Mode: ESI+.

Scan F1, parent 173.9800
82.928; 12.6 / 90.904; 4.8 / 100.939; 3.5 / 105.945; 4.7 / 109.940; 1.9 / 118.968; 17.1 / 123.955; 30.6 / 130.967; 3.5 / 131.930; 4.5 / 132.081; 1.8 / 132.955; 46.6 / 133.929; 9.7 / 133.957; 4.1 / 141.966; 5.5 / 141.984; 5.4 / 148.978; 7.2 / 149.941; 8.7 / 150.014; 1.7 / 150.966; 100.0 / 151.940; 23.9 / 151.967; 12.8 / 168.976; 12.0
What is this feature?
Reads as inorganic or metal-containing ion. (p = 0.80). tR 425 s.

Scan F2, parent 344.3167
57.070; 3.3 / 67.055; 2.3 / 69.070; 2.9 / 70.066; 8.8 C4H8N+ / 81.070; 3.1 / 88.076; 54.7 C4H10NO+ / 95.016; 2.2 / 97.102; 2.3 / 106.087; 100.0 C4H12NO2+ / 184.074; 16.6 / 239.231; 2.3 / 264.270; 4.0 C18H34N+ / 265.271; 2.8 / 283.264; 15.2 C18H35O2+ / 344.317; 12.6 C20H42NO3+ (precursor)
Annotation?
Likely N,N-bis(2-hydroxyethyl)hexadecanamide, CCCCCCCCCCCCCCCC(=O)N(CCO)CCO or a close isomer (C20H41NO3, [M+H]+). Likely class: Fatty Acyls. (p = 0.76). tR 427 s.
Ranked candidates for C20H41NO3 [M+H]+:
- N,N-bis(2-hydroxyethyl)hexadecanamide, CCCCCCCCCCCCCCCC(=O)N(CCO)CCO, p=0.76
- none of these, p=0.24

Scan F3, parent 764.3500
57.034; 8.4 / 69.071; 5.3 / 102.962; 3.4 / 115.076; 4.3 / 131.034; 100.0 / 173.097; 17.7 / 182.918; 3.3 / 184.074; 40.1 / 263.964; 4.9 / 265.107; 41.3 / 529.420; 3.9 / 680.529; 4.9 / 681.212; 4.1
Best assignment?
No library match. No formula scored well. By mass alone: 69.071 C5H9+, 57.034 C3H5O+. tR 427 s.

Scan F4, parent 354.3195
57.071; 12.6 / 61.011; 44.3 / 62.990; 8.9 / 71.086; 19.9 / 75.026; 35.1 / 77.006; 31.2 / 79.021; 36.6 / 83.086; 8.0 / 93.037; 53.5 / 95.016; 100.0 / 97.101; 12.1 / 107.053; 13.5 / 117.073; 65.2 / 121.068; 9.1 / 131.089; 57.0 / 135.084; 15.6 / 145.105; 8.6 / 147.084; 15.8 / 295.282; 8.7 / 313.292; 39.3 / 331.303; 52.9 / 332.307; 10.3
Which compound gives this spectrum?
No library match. No formula scored well. By mass alone: 97.101 C7H13+, 83.086 C6H11+, 71.086 C5H11+, 57.071 C4H9+. tR 429 s.

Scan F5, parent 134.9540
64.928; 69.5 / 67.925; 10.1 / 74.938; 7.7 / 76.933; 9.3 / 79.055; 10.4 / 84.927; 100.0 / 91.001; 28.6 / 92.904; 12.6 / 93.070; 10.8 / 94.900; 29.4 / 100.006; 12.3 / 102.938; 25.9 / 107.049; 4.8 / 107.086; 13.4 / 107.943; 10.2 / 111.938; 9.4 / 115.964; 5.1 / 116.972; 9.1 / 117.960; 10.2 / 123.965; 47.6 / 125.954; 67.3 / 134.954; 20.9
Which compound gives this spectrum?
Reads as inorganic or metal-containing ion. (p = 0.80). tR 430 s.

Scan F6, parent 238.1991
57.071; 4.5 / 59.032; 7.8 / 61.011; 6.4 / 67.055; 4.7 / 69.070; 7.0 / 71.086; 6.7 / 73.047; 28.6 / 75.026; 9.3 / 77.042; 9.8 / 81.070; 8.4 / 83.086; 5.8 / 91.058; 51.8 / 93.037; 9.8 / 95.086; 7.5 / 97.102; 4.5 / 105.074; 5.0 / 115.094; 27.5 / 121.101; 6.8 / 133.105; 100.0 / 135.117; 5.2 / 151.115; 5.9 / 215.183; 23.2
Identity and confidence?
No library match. No formula scored well. tR 432 s.

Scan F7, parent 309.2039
57.071; 2.4 C4H9+ / 67.055; 2.2 C5H7+ / 69.070; 4.2 C5H9+ / 71.086; 2.4 C5H11+ / 77.006; 1.9 / 79.055; 2.0 C6H7+ / 81.070; 3.7 C6H9+ / 82.981; 1.7 / 83.086; 2.6 C6H11+ / 95.086; 2.9 C7H11+ / 97.102; 2.5 C7H13+ / 107.086; 1.9 C8H11+ / 109.102; 2.9 C8H13+ / 111.042; 2.8 C4H8NaO2+ / 148.815; 1.8 / 157.122; 2.0 C9H17O2+ / 204.130; 1.7 / 221.153; 3.8 C12H22NaO2+ / 245.046; 2.2 / 276.207; 1.9 / 277.216; 1.8 / 309.204; 100.0 C16H30NaO4+ (precursor)
What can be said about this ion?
Ion formula probably C16H30NaO4+. The call may need more than this one scan. (p = 0.76). tR 432 s.

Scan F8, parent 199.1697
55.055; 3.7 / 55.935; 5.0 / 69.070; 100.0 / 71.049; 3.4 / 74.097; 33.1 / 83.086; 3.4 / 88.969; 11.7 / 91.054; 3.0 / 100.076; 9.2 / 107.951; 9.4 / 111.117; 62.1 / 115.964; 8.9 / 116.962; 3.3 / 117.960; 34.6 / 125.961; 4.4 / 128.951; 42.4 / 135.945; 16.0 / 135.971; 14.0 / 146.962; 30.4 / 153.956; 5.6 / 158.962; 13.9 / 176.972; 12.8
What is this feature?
C12H23O2+; most likely C12H22O2 as [M+H]+. No structure assigned. Some main peaks are unassigned, so the spectrum may be mixed. tR 433 s.

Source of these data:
Species: Mus musculus
Mass spectrometer: Q Exactive
Preparation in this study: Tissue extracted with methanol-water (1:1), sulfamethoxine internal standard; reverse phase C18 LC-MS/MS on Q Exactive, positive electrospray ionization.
Sex: female
Material: vagina
Extract: methanol-water (1:1)
Method: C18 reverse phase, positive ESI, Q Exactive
Project: ABX 3D Mouse Plates 17-21
MassIVE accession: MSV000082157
